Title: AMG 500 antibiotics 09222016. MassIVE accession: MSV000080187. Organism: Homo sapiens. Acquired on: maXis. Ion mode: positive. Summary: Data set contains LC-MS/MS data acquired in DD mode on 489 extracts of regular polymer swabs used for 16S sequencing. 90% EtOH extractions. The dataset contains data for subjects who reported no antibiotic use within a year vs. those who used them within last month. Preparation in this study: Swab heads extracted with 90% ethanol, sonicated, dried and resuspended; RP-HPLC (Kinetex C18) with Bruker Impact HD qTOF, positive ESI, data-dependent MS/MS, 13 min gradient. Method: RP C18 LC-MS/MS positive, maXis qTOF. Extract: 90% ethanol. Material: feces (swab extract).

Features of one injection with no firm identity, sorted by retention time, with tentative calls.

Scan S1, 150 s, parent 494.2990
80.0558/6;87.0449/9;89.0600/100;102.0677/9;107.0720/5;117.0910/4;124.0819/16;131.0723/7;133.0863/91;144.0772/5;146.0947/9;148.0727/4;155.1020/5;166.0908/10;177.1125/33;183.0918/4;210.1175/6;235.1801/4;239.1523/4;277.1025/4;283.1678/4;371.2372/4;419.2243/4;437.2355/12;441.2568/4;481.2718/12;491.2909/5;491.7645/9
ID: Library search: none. No confident formula. By mass alone: 133.0863 C6H13O3+, 89.0600 C4H9O2+, 87.0449 C4H7O2+. Commonly read as 133.0863 (polyethylene glycol unit), 89.0600 (polyethylene glycol unit), though other structures fit.

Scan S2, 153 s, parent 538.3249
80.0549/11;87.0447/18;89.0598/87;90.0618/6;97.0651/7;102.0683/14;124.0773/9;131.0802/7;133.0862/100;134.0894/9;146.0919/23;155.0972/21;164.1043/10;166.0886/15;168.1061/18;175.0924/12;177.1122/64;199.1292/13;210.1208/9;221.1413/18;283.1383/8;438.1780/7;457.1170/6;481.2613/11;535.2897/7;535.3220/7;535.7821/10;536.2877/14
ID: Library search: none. No confident formula. By mass alone: 146.0919 C5H12N3O2+, 97.0651 C6H9O+, 89.0598 C4H9O2+, 87.0447 C4H7O2+. Commonly read as 89.0598 (polyethylene glycol unit), though other structures fit.

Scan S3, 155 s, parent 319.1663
83.0855/6 C6H11+;108.0810/22 C7H10N+;124.0784/13;126.0938/12;132.0792/9;134.0603/27 C8H8NO+;135.0702/10;136.0770/30;148.0763/92 C9H10NO+;149.0797/10;150.0906/24;166.0868/97 C9H12NO2+;167.0900/12;168.1035/43;176.0711/7 C10H10NO2+;177.0769/5;178.0851/19;194.0820/100 C10H12NO3+;195.0848/12;196.0993/21 C13H12N2+•;273.1623/21;274.1634/8;275.1670/7;291.1649/18;293.1840/5;301.1555/25 C17H21N2O3+ loss of H2O;303.1706/28;319.1625/10 precursor
ID: C17H23N2O4+; most likely C17H22N2O4 as [M+H]+. No structure assigned.

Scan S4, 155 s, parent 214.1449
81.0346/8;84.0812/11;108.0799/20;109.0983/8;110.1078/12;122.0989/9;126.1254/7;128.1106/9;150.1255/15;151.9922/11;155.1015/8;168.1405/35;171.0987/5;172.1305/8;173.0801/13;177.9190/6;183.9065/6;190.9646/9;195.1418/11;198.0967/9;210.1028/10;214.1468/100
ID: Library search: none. No confident formula. Neutral losses: CH2O2 to 168.1405. By mass alone: 84.0812 C5H10N+. Commonly read as 84.0812 (lysine or pipecolate immonium), though other structures fit.

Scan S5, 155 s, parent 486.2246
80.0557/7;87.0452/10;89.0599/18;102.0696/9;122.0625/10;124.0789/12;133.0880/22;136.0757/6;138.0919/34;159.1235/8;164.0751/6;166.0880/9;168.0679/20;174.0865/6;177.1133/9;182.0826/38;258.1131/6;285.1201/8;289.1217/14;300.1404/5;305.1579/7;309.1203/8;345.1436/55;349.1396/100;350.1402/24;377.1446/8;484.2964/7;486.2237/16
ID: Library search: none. No confident formula. By mass alone: 159.1235 C6H15N4O+, 138.0919 C8H12NO+, 89.0599 C4H9O2+, 87.0452 C4H7O2+. Commonly read as 89.0599 (polyethylene glycol unit), though other structures fit.

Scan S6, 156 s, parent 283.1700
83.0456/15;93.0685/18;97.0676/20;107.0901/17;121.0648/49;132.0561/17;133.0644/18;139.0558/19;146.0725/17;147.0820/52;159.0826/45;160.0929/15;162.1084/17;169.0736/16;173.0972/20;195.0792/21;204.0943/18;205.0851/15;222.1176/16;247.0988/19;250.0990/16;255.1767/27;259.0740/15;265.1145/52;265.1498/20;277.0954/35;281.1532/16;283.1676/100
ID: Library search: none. No confident formula.

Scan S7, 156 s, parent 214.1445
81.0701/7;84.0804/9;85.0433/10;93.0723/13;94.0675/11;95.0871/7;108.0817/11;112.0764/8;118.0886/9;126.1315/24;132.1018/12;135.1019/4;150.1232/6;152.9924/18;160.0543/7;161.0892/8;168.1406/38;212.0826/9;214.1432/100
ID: Composition C11H20NO3+; not identified further.

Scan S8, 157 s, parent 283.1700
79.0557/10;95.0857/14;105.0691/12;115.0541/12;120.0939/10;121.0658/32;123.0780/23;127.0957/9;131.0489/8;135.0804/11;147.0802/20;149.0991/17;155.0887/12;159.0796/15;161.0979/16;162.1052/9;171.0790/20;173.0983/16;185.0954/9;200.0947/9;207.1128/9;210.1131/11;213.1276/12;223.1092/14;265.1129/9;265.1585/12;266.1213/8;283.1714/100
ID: C19H23O2+; most likely C19H22O2 as [M+H]+. No structure assigned.

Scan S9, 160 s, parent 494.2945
80.0559/5;87.0456/2;89.0602/15;102.0662/2;124.0808/4;133.0863/12;177.1112/3;184.0691/3;382.3093/2;396.3271/50 C27H42NO+ loss of H2O4S;397.3302/16;398.3385/2;414.3373/100 C27H44NO2+ loss of SO3;415.3406/28;416.3440/3;494.2932/96 precursor
ID: C27H44NO5S+; most likely C27H43NO5S as [M+H]+. No structure assigned.

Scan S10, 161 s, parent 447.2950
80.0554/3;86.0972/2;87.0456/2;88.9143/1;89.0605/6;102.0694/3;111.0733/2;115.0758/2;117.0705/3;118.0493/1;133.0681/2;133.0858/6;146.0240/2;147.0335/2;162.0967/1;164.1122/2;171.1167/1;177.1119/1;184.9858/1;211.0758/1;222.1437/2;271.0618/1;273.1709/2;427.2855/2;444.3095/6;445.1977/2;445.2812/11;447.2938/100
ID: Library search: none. No confident formula. By mass alone: 171.1167 C13H15+, 118.0493 C4H8NO3+, 117.0705 C9H9+, 115.0758 C6H11O2+, 89.0605 C4H9O2+, 86.0972 C5H12N+. Commonly read as 89.0605 (polyethylene glycol unit), 86.0972 (leucine or isoleucine immonium), though other structures fit.

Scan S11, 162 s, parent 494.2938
81.0709/3;87.0455/4;89.0598/6;93.0693/6 C7H9+;102.0678/3;111.0735/3;120.0804/4;124.0802/6;133.0866/10;155.0918/4;166.0914/5;175.1115/3;177.1125/5;184.0735/8;188.1068/5 C12H14NO+;199.1243/3;390.1307/3;396.3289/74 C27H42NO+ loss of H2O4S;397.3278/14;398.3401/14 C27H44NO+ loss of O4S;414.3367/100 C27H44NO2+ loss of SO3;415.3394/30;416.3488/12;417.3523/3;479.3053/3;491.3102/3;492.2664/3;494.2943/64 precursor
ID: C27H44NO5S+; most likely C27H43NO5S as [M+H]+. No structure assigned.

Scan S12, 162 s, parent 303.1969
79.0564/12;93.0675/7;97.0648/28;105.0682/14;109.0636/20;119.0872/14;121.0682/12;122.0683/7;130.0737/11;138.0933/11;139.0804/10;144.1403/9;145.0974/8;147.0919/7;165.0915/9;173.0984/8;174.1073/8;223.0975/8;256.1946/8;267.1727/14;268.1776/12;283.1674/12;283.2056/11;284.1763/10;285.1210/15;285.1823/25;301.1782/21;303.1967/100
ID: Tentative composition C19H27O3+.

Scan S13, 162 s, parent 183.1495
85.0647/7 C5H9O+ loss of C5H10N2;97.9699/13;115.9775/7;118.9410/6;127.0186/9;135.0765/5;141.9595/13;155.9763/9;156.1392/100 C9H18NO+ loss of HCN;159.9676/22;161.1006/10;183.1479/43 precursor
ID: C10H19N2O+; most likely C10H18N2O as [M+H]+. No structure assigned.

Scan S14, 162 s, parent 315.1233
105.0703/15 C8H9+;107.0502/59 C7H7O+;107.0895/7;123.0439/33 C7H7O2+;124.0486/10;133.0654/100 C9H9O+;137.0589/7;145.0634/21;147.0509/5;149.0583/15;156.1433/5;161.0599/6 C10H9O2+;165.0548/12 C9H9O3+;191.0890/6;210.1253/5;215.0838/6;224.1160/5;229.1386/10;233.0957/7 C17H13O+ loss of CH6O4;251.1096/5;264.0631/5;279.0996/23;289.1514/10;297.1125/74 C18H17O4+ loss of H2O;298.1195/12 C18H18O4+•;299.1411/22;313.1979/29;315.1216/30 precursor
ID: [M+H]+ of C18H18O5; a weak lead is 6-Hydroxyenterolactone, O=C1OCC(Cc2cccc(O)c2)C1Cc1cc(O)ccc1O or something close to it.
Chance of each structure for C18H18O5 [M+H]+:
0.26 5-Hydroxyenterolactone, O=C1OCC(Cc2cccc(O)c2)C1Cc1cc(O)cc(O)c1
0.10 4'-Hydroxyenterolactone, O=C1OCC(Cc2ccc(O)c(O)c2)C1Cc1cccc(O)c1
0.08 4-Hydroxyenterolactone, O=C1OCC(Cc2cccc(O)c2)C1Cc1ccc(O)c(O)c1
0.04 6'-Hydroxyenterolactone, O=C1OCC(Cc2cc(O)ccc2O)C1Cc1cccc(O)c1
0.04 6-Hydroxyenterolactone, O=C1OCC(Cc2cccc(O)c2)C1Cc1cc(O)ccc1O
0.48 not listed

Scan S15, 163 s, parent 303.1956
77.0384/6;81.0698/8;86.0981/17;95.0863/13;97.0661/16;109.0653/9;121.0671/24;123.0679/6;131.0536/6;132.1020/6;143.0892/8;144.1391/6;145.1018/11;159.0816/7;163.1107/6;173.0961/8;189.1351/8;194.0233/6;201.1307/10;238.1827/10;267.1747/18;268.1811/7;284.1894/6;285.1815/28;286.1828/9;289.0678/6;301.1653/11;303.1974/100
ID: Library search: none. No confident formula. Neutral losses: 2 H2O to 267.1747. By mass alone: 145.1018 C11H13+, 144.1391 C8H18NO+, 109.0653 C7H9O+, 95.0863 C7H11+, 81.0698 C6H9+, 77.0384 C6H5+.
